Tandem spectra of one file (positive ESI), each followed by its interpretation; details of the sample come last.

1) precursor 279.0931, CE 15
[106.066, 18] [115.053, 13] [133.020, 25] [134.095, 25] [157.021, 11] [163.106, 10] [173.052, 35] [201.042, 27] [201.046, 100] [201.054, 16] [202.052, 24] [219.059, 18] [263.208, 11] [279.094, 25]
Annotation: Tentatively Triphenylphosphine oxide, O=P(c1ccccc1)(c1ccccc1)c1ccccc1 (C18H15OP, [M+H]+). Confidence 0.56. Eluted at 12.3 min.
Annotated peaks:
  279.094: C18H16OP+ precursor
  201.046: C12H10OP+ (C6H6 lost)
Ranked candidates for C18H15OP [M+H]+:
  Triphenylphosphine oxide, O=P(c1ccccc1)(c1ccccc1)c1ccccc1: 0.56
  something else: 0.44

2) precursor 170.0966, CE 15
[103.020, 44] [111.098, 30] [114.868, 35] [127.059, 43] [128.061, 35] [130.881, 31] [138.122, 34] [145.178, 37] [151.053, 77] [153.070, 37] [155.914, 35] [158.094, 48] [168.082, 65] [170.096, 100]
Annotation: Best ion formula, uncertain: C12H12N+. This scan alone may not settle the call. Much of the strong signal is not assigned to this ion. Eluted at 12.3 min.

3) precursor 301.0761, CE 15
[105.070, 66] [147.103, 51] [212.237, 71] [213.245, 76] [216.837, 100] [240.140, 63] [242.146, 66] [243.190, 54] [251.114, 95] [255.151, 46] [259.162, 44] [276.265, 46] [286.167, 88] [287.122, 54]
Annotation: Best ion formula, uncertain: C18H15NaOP+. Another ion of the same compound would help confirm this. Much of the strong signal is not assigned to this ion. The spectrum may be mixed. Eluted at 12.4 min.

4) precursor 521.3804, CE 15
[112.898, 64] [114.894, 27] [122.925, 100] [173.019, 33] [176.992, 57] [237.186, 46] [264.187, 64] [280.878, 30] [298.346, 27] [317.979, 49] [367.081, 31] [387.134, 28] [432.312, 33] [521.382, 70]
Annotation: Best ion formula, uncertain: C29H54NaO6+. This scan alone may not settle the call. Much of the strong signal is not assigned to this ion. Eluted at 12.5 min.

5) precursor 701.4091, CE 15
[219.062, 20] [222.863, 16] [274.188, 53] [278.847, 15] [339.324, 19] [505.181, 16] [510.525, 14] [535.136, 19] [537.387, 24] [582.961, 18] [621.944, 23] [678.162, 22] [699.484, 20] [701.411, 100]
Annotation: Best ion formula, uncertain: C42H63KO4P+. Another ion of the same compound would help confirm this. Much of the strong signal is not assigned to this ion. Eluted at 12.7 min.

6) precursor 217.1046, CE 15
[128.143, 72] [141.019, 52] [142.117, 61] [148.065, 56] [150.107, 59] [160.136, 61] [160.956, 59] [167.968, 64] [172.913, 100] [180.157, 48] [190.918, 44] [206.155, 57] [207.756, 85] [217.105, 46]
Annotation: No confident formula. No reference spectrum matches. Eluted at 12.9 min.

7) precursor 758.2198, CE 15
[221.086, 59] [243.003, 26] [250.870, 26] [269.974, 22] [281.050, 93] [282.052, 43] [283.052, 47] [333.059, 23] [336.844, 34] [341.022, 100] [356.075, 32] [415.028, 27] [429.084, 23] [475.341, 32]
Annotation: Reads as siloxane background ion. This scan alone may not settle the call. Confidence 0.93. The spectrum may be mixed. Eluted at 13.0 min.

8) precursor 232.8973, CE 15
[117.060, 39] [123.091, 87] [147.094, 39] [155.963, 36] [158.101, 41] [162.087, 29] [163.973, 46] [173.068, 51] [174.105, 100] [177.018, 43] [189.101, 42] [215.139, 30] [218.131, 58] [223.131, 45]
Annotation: No confident formula. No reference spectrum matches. The spectrum may be mixed. Eluted at 13.1 min.

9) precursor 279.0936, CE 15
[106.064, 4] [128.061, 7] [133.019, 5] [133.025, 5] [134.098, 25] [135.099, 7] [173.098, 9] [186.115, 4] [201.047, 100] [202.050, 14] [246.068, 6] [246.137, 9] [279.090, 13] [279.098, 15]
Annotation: [M+H]+ of C18H15OP, probably Triphenylphosphine oxide, O=P(c1ccccc1)(c1ccccc1)c1ccccc1. Confidence 0.88. Eluted at 13.1 min.
Annotated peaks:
  201.047: C12H10OP+ (C6H6 lost)
Ranked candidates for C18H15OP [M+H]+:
  Triphenylphosphine oxide, O=P(c1ccccc1)(c1ccccc1)c1ccccc1: 0.88
  something else: 0.12

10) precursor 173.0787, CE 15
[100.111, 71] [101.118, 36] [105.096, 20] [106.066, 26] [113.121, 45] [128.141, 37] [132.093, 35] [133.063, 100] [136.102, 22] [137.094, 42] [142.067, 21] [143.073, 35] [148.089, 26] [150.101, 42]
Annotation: Low-mass fragments fit 106.066 C7H8N+. No confident formula. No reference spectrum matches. Eluted at 13.2 min.

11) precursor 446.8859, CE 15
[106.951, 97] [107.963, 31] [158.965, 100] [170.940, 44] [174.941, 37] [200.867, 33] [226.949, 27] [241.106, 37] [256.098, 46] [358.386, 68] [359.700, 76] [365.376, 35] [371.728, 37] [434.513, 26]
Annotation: Reads as inorganic or metal-containing ion. This scan alone may not settle the call. Confidence 0.78. Eluted at 13.2 min.

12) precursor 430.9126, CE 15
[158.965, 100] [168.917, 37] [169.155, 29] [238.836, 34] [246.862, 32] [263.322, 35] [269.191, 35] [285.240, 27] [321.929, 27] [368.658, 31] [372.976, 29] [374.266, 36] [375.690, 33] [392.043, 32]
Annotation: Reads as salt cluster ion (C6O6F9Na4+). This scan alone may not settle the call. Confidence 0.89. Eluted at 13.3 min.

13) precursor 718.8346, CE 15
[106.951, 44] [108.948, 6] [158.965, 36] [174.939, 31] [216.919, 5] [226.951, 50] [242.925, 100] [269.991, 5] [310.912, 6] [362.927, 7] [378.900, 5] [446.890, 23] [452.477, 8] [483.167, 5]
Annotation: Reads as salt cluster ion (C10H10O20Na10K+). Confidence 0.83. Eluted at 13.3 min.

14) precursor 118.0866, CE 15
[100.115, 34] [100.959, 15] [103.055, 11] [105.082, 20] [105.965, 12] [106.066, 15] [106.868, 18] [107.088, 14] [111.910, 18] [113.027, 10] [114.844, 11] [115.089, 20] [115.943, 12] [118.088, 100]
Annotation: Best ion formula, uncertain: C5H12NO2+. This scan alone may not settle the call. Much of the strong signal is not assigned to this ion. Eluted at 13.4 min.

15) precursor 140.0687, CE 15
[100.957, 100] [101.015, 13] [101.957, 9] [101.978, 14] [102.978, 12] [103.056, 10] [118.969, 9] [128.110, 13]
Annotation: Reads as inorganic or metal-containing ion. This scan alone may not settle the call. Confidence 0.78. Eluted at 13.4 min.

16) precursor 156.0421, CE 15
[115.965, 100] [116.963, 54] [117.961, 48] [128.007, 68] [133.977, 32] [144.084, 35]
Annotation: Best ion formula, uncertain: C5H11KNO2+. Another ion of the same compound would help confirm this. Much of the strong signal is not assigned to this ion. Eluted at 13.4 min.

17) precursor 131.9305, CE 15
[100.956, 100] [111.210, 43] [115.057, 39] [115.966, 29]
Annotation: Reads as inorganic or metal-containing ion. This scan alone may not settle the call. Confidence 0.78. Eluted at 13.5 min.

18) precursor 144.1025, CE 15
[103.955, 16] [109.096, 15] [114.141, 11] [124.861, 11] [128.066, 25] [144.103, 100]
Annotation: Best ion formula, uncertain: C7H14NO2+. This scan alone may not settle the call. Eluted at 13.8 min.

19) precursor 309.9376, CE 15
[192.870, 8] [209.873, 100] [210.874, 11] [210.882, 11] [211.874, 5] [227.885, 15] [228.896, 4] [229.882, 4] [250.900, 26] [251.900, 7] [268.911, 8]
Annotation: Reads as inorganic or metal-containing ion. Confidence 0.80. Eluted at 14.0 min.

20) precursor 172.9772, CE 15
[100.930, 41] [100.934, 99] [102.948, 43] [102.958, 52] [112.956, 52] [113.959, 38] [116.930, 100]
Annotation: Reads as inorganic or metal-containing ion. This scan alone may not settle the call. Confidence 0.78. The spectrum may be mixed. Eluted at 14.0 min.

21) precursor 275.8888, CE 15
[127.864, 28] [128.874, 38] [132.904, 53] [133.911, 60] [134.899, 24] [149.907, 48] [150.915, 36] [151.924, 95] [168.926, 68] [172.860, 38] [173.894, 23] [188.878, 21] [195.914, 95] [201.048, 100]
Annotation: Reads as inorganic or metal-containing ion. This scan alone may not settle the call. Confidence 0.78. Eluted at 14.1 min.

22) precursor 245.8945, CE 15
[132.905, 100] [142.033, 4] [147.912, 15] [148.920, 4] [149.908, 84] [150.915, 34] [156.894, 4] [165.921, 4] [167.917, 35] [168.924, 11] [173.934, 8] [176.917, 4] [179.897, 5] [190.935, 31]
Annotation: Reads as inorganic or metal-containing ion. Confidence 0.80. Eluted at 14.1 min.

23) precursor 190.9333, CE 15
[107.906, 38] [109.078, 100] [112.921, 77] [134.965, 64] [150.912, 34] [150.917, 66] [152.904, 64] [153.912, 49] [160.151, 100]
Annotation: Reads as inorganic or metal-containing ion. This scan alone may not settle the call. Confidence 0.77. Eluted at 14.2 min.

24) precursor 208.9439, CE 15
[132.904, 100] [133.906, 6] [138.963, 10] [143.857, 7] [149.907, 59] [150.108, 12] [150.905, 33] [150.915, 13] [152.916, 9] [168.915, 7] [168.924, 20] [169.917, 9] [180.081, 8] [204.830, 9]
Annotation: Reads as inorganic or metal-containing ion. This scan alone may not settle the call. Confidence 0.78. Eluted at 14.2 min.

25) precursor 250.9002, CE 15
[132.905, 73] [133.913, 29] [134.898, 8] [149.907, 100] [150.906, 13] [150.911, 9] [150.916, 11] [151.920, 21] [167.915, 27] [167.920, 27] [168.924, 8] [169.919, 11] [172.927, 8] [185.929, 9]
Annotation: Reads as inorganic or metal-containing ion. This scan alone may not settle the call. Confidence 0.78. Eluted at 14.3 min.

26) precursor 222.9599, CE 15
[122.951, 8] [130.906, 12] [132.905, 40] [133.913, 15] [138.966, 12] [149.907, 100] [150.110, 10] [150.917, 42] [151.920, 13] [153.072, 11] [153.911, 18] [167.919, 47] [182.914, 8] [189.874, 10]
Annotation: Reads as inorganic or metal-containing ion. This scan alone may not settle the call. Confidence 0.78. The spectrum may be mixed. Eluted at 14.4 min.

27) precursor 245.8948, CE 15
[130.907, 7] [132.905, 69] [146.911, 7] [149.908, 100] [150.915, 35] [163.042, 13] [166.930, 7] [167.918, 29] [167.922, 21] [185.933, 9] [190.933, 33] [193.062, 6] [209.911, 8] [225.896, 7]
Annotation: Reads as inorganic or metal-containing ion. Confidence 0.80. Eluted at 14.5 min.

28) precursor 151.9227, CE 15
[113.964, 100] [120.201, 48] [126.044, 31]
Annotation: Reads as inorganic or metal-containing ion. This scan alone may not settle the call. Confidence 0.77. Eluted at 14.5 min.

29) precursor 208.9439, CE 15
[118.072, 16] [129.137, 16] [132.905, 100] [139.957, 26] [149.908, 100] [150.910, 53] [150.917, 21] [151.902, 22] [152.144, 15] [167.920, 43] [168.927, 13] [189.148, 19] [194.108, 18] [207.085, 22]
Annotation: Reads as inorganic or metal-containing ion. This scan alone may not settle the call. Confidence 0.78. Eluted at 14.8 min.

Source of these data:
Instrument: Waters SYNAPT G2-S
